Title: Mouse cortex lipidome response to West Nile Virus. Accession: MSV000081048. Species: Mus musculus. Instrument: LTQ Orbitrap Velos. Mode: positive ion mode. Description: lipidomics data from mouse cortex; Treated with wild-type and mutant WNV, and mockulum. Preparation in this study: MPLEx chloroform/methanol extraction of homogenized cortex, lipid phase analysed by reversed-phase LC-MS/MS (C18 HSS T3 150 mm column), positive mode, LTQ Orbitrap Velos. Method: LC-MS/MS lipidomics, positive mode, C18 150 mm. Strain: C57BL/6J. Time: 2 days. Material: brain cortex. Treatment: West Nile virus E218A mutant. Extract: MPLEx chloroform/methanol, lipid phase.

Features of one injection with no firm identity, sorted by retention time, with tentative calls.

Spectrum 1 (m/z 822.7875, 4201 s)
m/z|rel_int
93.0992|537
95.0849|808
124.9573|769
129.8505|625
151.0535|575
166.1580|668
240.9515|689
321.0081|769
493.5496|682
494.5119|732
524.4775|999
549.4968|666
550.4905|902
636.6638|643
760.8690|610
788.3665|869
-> Best ion formula, uncertain: C52H104NO5+.

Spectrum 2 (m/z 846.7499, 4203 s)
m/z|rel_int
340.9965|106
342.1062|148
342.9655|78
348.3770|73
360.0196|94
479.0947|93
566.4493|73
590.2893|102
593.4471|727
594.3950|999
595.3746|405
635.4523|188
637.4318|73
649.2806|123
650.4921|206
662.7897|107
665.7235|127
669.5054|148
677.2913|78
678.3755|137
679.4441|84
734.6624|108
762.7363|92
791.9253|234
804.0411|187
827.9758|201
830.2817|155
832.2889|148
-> Best ion formula, uncertain: C53H100NO6+.

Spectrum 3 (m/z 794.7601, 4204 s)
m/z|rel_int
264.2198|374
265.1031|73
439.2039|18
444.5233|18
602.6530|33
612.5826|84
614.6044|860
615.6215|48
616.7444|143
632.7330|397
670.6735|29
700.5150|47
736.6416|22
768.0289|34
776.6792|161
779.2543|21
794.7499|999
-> Best ion formula, uncertain: C50H100NO5+. A better scan would help confirm this.

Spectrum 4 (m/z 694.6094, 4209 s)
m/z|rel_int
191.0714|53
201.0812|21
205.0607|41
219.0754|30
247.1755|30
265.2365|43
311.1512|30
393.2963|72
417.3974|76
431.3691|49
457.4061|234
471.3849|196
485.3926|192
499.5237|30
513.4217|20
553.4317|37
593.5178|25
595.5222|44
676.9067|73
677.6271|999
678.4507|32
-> Composition C46H80NO3+; not identified further. A better scan would help confirm this. Much of the strong signal is not assigned to this ion.

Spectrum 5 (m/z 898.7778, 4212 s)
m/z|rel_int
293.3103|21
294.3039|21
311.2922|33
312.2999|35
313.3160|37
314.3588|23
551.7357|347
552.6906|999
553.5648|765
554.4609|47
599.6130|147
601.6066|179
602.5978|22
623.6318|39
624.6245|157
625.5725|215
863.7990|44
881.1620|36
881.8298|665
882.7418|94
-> Best ion formula, uncertain: C57H104NO6+. A better scan would help confirm this.

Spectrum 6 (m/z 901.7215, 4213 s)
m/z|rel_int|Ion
91.0541|9|
93.0699|10|
95.0855|44|C7H11+
97.1011|13|
105.0700|8|
109.1010|30|C8H13+
119.0854|11|
123.1167|18|C9H15+
131.0852|13|
137.1321|9|
145.1008|8|
184.0728|7|
239.2365|39|C16H31O+
351.2289|133|C22H32NaO2+
551.5028|222|
552.5053|8|
573.4841|156|
623.5019|176|
624.5072|8|
645.4846|360|C41H66NaO4+
646.4868|16|
901.7241|999|precursor
-> Best ion formula, uncertain: C57H98NaO6+.

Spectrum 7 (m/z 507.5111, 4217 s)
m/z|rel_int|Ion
95.0854|370|C7H11+
97.0648|35|C6H9O+
97.1010|362|C7H13+
103.0753|48|C5H11O2+
109.1010|330|C8H13+
111.0802|43|C7H11O+
111.1168|244|C8H15+
115.0751|42|C6H11O2+
121.1011|59|C9H13+
123.1166|148|C9H15+
125.0957|64|C8H13O+
125.1321|72|C9H17+
135.1169|87|C10H15+
137.1321|61|C10H17+
139.1119|74|C9H15O+
149.1325|94|C11H17+
151.1480|43|C11H19+
153.1266|77|C10H17O+
163.1476|72|C12H19+
167.1432|43|C11H19O+
177.1633|33|C13H21+
181.1578|41|C12H21O+
215.2008|50|C13H27O2+
223.2052|39|C15H27O+
243.0165|60|
259.0115|35|
453.4660|605|C30H61O2+ (loss of C4H6)
507.5124|999|precursor
-> Best ion formula, uncertain: C34H67O2+. (p = 0.52)

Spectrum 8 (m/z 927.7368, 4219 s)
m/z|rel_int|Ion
351.2728|179|C18H39O6+
352.2572|21|
577.7043|100|
578.6432|34|
579.6663|33|
580.6403|44|
581.6202|28|
599.5964|999|C38H79O4+
600.5851|187|C41H76O2+•
623.6013|45|
645.5616|891|C45H73O2+
646.5769|197|
649.6033|34|
671.5729|628|
672.5677|147|
909.9316|32|
910.8174|20|
-> Best ion formula, uncertain: C59H100NaO6+.
